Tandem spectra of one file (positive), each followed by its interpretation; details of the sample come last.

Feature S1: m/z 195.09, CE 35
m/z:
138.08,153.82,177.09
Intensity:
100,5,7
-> Ion formula probably C8H11N4O2+. A better scan would help confirm this. RT = 11.4 min

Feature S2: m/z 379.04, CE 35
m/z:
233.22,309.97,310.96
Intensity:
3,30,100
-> Reads as inorganic or metal-containing ion. Estimated probability 0.65. RT = 14.9 min

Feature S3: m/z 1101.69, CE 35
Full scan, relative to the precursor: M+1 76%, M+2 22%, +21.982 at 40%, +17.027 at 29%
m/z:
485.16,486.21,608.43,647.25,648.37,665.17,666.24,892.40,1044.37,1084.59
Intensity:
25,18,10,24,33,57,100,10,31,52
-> Tentatively Aureobasidin A, CCC(C)C1NC(=O)C2CCCN2C(=O)C(Cc2ccccc2)N(C)C(=O)C(Cc2ccccc2)NC(=O)C(C(C)C)N(C)C(=O)C(C(C)CC)OC(=O)C(C(C)(C)O)N(C)C(=O)C(CC(C)C)NC(=O)C(C(C)C)N(C)C1=O or a related isomer (C60H92N8O11, [M+H]+). Estimated probability 0.56. RT = 16.1 min.
Candidates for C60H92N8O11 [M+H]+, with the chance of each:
- Aureobasidin A, CCC(C)C1NC(=O)C2CCCN2C(=O)C(Cc2ccccc2)N(C)C(=O)C(Cc2ccccc2)NC(=O)C(C(C)C)N(C)C(=O)C(C(C)CC)OC(=O)C(C(C)(C)O)N(C)C(=O)C(CC(C)C)NC(=O)C(C(C)C)N(C)C1=O: 0.56
- something else: 0.44

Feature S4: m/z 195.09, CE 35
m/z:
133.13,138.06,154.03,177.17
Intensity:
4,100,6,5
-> Ion formula probably C8H11N4O2+. Estimated probability 0.66. RT = 16.3 min

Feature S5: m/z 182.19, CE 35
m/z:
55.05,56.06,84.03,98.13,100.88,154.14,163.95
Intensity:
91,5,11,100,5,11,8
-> Ion formula probably C12H24N+. RT = 21.5 min

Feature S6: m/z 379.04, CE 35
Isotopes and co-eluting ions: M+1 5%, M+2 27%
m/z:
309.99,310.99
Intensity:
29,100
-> Reads as inorganic or metal-containing ion. A better scan would help confirm this. Estimated probability 0.78. RT = 26.1 min

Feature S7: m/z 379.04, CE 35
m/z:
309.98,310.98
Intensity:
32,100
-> Reads as inorganic or metal-containing ion. A better scan would help confirm this. Estimated probability 0.78. RT = 26.3 min

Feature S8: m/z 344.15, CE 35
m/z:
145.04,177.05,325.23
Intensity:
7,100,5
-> Ion formula probably C19H22NO5+. Estimated probability 0.54. RT = 26.6 min.
Candidates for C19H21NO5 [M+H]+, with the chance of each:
- COc1cc(C=CC(=O)NCC(OC)c2ccc(O)cc2)ccc1O: 0.09
- n-feruloyl-3-methoxytyramine, COc1cc(C=CC(=O)NCCc2ccc(O)c(OC)c2)ccc1O: 0.03
- something else: 0.88

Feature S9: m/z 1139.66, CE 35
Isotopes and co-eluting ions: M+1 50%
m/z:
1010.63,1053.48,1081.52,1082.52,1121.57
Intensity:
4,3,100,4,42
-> Ion formula probably C60H92KN8O11+. Another ion of the same compound would help confirm this. RT = 26.8 min

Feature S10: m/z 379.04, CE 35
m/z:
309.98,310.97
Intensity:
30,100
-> Reads as inorganic or metal-containing ion. A better scan would help confirm this. Estimated probability 0.78. RT = 27.3 min

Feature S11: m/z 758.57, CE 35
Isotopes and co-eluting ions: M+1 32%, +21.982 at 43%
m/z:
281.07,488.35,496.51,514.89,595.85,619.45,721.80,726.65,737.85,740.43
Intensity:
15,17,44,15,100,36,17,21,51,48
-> Ion formula probably C42H81NO8P+. RT = 28.1 min

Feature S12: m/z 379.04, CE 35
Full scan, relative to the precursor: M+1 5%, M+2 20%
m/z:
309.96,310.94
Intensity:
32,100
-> Reads as inorganic or metal-containing ion. A better scan would help confirm this. Estimated probability 0.78. RT = 32.1 min

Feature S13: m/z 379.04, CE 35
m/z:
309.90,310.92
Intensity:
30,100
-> Reads as inorganic or metal-containing ion. A better scan would help confirm this. Estimated probability 0.78. RT = 32.3 min

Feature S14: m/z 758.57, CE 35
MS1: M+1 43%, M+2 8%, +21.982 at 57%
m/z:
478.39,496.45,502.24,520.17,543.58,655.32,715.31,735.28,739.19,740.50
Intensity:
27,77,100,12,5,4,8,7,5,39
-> Ion formula probably C42H81NO8P+. A better scan would help confirm this. RT = 35.3 min

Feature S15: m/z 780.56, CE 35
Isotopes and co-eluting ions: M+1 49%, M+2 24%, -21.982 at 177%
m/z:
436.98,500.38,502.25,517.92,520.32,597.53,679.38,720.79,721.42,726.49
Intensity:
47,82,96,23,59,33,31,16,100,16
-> Ion formula probably C42H80NNaO8P+. Another ion of the same compound would help confirm this. RT = 36.4 min

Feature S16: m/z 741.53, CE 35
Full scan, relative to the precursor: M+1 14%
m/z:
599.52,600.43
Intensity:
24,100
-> Ion formula probably C41H75NO8P+. The selected precursor is its M+1 isotope peak. RT = 46.4 min

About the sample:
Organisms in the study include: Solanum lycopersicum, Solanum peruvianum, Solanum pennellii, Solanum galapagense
MS platform: LTQ-FT (Thermo Fisher Scientific)
Run details: cultivar: LA1408; tissue: fruit; organism: Solanum galapagense
Study: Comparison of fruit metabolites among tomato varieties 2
